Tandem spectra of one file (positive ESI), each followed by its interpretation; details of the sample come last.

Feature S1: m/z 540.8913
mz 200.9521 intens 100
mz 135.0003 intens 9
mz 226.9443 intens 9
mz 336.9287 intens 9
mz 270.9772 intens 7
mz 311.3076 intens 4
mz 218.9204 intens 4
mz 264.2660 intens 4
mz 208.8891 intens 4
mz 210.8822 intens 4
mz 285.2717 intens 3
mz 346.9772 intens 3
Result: Reads as inorganic or metal-containing ion. tR 9.3 min.

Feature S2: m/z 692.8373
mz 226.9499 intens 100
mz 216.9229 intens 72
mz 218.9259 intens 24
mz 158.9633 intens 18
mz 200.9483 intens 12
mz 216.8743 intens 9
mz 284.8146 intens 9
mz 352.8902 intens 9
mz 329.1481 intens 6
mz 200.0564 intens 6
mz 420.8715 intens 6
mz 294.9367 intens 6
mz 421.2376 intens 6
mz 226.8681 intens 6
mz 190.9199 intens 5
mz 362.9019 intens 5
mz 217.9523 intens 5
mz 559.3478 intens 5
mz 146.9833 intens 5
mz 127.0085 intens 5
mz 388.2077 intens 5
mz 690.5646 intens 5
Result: Reads as inorganic or metal-containing ion. tR 9.2 min.

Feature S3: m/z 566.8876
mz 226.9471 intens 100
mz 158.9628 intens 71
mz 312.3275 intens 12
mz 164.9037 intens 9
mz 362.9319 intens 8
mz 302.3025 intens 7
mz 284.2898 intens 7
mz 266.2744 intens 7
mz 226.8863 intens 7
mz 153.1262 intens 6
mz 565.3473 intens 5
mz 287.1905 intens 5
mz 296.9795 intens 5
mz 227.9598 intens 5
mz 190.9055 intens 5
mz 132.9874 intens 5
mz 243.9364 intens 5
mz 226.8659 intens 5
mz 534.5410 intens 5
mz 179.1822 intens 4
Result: Reads as inorganic or metal-containing ion. This scan alone may not settle the call. tR 9.3 min.

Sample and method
Instrument: maXis
Run type: blank
Method: positive mode LC-MS/MS, maXis
Dataset: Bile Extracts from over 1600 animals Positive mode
Keywords: Bile Acids, Animals, Bile Salts
